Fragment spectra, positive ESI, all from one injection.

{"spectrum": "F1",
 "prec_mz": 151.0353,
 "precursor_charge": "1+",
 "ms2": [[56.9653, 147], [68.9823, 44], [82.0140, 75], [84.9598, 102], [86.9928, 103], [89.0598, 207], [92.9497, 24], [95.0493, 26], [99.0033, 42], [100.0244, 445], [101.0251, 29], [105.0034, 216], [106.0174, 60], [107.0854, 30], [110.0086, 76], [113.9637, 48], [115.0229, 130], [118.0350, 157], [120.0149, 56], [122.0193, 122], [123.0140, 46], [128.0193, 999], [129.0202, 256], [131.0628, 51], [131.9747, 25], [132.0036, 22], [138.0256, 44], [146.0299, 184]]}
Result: Probably not a sample metabolite as such: magnesium adduct ion, MgC5H7N2O2+. tR 0.8 min.

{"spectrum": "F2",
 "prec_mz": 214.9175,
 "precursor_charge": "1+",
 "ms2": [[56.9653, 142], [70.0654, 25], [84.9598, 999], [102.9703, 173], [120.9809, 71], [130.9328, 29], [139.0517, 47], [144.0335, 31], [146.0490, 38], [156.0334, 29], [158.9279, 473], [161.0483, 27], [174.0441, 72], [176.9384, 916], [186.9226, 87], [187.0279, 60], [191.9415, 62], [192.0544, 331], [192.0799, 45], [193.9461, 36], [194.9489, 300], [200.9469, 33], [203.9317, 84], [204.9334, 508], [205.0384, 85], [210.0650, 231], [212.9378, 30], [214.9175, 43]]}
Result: Reads as inorganic or metal-containing ion. tR 0.9 min.

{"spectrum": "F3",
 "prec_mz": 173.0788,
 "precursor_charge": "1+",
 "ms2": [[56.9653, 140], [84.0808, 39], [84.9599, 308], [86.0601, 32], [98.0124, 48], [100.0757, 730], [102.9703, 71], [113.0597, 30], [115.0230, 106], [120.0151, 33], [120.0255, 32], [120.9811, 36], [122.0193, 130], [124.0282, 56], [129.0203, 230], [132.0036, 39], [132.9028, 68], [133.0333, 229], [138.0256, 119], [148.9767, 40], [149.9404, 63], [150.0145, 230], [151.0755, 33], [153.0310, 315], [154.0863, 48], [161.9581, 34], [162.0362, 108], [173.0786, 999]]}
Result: Ion formula probably C6H14NaO4+. This ion alone may not settle the call. Some main peaks are unassigned, so the spectrum may be mixed. tR 0.9 min.

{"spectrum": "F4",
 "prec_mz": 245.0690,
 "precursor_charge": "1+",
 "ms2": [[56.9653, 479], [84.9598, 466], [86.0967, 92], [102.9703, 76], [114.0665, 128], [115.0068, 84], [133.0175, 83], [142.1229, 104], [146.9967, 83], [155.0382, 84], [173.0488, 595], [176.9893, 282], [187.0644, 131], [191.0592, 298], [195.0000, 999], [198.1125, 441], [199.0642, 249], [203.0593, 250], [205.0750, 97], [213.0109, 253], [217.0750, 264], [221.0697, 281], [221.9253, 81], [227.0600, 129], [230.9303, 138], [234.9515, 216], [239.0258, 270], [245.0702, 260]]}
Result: Losses from the precursor: CO to 217.0750, C2H2O to 203.0593, CH2O2 to 199.0642. Small ions: 86.0967 C5H12N+. tR 0.9 min.

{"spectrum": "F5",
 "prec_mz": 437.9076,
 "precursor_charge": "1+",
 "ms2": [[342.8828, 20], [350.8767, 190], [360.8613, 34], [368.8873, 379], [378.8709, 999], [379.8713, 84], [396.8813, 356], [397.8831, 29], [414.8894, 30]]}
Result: Reads as inorganic or metal-containing ion. tR 0.9 min.

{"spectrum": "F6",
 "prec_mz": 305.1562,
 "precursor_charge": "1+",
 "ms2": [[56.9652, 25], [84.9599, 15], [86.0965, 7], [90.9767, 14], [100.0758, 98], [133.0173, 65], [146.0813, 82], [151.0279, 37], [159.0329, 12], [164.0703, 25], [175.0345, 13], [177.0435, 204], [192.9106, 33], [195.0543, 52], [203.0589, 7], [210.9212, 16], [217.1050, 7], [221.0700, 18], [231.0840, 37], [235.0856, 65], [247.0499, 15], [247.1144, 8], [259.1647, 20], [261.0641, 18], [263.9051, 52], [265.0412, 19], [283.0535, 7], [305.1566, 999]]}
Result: Small ions: 100.0758 C5H10NO+. tR 1.0 min.

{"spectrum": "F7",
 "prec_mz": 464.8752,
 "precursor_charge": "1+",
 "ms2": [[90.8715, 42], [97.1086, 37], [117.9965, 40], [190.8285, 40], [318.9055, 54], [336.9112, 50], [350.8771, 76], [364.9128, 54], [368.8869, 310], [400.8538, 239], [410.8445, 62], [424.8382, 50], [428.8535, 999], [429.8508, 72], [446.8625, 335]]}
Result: Reads as inorganic or metal-containing ion. tR 1.0 min.

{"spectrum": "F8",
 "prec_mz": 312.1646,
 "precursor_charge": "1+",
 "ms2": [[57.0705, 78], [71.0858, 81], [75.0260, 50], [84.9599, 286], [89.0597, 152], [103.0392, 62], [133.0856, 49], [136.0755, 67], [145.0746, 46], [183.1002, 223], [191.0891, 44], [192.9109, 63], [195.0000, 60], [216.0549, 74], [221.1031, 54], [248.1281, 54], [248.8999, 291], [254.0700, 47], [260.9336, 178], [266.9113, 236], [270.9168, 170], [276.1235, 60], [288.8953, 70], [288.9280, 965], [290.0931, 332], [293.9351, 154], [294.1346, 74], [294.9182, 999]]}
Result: Small ions: 103.0392 C4H7O3+, 89.0597 C4H9O2+, 71.0858 C5H11+, 57.0705 C4H9+. Commonly read as 89.0597 (polyethylene glycol unit), though other structures fit. tR 1.0 min.

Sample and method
Source: Homo sapiens
Instrument: Q Exactive
Study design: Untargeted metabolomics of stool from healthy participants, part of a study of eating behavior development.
Extract: ethanol-water (9:1)
Method: C18 RP-UHPLC, Q Exactive, positive mode
Clinical group: healthy
Material: stool
Project: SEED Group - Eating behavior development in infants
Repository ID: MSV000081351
